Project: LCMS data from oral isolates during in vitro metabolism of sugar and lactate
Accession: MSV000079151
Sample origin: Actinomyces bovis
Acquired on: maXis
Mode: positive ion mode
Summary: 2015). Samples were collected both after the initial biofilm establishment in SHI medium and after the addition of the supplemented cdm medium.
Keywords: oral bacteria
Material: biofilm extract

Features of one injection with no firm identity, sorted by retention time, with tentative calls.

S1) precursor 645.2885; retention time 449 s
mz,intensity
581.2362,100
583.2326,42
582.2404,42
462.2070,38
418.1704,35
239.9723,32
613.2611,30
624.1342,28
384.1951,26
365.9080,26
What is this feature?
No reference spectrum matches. Formula: undetermined. Precursor loses CH4O to 613.2611.

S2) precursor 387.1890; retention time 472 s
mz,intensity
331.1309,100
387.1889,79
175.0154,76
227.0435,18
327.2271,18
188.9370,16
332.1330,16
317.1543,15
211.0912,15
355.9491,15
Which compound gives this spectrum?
Tentative composition C21H27N2O5+. This scan alone may not settle the call.

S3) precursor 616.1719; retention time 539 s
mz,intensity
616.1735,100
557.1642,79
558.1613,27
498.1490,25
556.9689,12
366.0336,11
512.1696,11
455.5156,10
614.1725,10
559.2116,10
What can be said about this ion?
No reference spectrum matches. Tentative formulas, best first: C29H30NO14+ 0.14.

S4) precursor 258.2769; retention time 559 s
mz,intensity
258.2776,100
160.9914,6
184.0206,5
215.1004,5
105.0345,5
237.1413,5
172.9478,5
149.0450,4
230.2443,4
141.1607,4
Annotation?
Tentative composition C16H36NO+. This scan alone may not settle the call.

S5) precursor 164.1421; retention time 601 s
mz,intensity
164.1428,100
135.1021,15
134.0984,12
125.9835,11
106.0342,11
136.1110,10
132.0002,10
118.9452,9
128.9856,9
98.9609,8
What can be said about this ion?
Tentative composition C11H18N+. This scan alone may not settle the call.

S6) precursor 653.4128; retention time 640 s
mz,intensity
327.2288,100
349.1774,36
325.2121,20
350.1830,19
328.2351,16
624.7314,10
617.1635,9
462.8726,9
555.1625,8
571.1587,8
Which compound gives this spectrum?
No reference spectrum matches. Tentative formulas, best first: C32H61O13+ 0.13.

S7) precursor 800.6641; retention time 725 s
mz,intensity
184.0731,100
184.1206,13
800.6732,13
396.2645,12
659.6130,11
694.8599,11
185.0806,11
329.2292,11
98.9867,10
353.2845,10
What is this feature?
Tentative composition C45H91N3O6P+. This ion alone may not settle the call. (p = 0.63)

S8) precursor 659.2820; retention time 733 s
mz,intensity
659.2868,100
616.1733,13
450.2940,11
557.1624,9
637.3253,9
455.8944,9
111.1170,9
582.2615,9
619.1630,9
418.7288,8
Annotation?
Tentative composition C33H50NaO8P2+. This ion alone may not settle the call.

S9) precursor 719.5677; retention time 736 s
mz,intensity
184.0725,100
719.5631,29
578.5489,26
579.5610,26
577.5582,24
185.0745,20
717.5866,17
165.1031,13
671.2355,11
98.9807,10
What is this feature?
Tentative composition C39H80N2O7P+. This scan alone may not settle the call. (p = 0.71).
Annotated peaks: 184.0725: C5H15NO4P+; 578.5489: C37H72NO3+; 719.5631: C39H80N2O7P+ precursor

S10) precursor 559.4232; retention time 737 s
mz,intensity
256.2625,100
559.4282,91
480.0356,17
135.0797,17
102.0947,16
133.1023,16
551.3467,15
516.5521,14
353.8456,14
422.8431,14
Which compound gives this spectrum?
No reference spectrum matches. Formula: undetermined.

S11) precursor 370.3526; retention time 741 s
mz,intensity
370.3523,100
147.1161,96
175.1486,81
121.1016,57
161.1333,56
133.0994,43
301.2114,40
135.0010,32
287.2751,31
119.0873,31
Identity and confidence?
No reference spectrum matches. Tentative formulas, best first: C26H44N+ 0.14. Small ions: 121.1016 C9H13+.

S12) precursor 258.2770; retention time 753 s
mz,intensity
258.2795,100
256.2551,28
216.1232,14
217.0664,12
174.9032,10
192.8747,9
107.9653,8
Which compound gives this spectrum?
Tentative composition C16H36NO+. This scan alone may not settle the call.

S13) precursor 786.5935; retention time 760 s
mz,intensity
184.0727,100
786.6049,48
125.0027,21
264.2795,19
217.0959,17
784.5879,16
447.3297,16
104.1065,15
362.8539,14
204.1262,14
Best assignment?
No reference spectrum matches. Formula: undetermined. Small ions: 104.1065 C5H14NO+. Often a marker: 104.1065 (choline); isomers are possible.

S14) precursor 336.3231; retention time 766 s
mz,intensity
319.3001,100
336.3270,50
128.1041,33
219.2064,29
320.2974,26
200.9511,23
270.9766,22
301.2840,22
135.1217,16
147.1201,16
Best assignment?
Tentative composition C22H42NO+. This scan alone may not settle the call.

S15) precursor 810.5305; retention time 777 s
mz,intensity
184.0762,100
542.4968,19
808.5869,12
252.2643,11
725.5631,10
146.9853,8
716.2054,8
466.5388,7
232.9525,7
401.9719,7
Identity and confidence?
A weak lead: PC 36:6;O2, C44H76NO10P, [M+H]+. (p = 0.56).
Annotated peaks: 146.9853: C4H4O4P+; 184.0762: C12H10NO+; 466.5388: C32H68N+

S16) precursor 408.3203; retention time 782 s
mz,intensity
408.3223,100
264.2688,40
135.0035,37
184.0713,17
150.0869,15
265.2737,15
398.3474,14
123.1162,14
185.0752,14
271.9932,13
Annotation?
Tentative composition C21H47NO4P+. This scan alone may not settle the call.

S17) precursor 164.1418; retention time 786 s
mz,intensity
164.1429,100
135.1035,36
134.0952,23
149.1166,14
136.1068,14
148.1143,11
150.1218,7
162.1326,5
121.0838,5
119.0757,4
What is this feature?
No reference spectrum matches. Formula: undetermined. Small ions: 149.1166 C7H17O3+.

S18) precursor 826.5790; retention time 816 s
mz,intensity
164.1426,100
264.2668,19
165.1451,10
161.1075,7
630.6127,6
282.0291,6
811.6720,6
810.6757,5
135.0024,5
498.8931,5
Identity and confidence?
A weak lead: PC 36:1, C44H86NO8P, [M+K]+. This ion alone may not settle the call. (p = 0.50).
Annotated peaks: 164.1426: C11H18N+; 264.2668: C18H34N+

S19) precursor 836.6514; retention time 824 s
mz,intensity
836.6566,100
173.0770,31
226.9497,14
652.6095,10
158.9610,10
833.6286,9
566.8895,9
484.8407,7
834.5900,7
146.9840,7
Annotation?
Tentative composition C47H91NNaO9+. This ion alone may not settle the call.

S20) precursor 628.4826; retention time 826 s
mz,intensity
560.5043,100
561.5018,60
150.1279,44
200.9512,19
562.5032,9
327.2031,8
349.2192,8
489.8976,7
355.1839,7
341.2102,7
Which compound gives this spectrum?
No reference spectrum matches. Formula: undetermined. Small ions: 150.1279 C10H16N+.

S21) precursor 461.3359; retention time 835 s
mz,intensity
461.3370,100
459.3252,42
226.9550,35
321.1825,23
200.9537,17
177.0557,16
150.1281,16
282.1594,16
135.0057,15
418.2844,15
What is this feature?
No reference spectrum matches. Formula: undetermined. Small ions: 150.1281 C10H16N+.

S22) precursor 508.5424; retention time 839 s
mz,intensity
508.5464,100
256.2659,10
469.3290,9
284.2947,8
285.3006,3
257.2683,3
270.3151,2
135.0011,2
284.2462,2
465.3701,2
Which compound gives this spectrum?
Tentative composition C34H70NO+. This scan alone may not settle the call.

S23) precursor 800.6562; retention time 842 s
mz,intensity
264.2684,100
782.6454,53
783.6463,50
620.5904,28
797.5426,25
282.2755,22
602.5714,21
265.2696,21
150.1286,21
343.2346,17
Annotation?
Tentative composition C46H90NO9+. This scan alone may not settle the call.
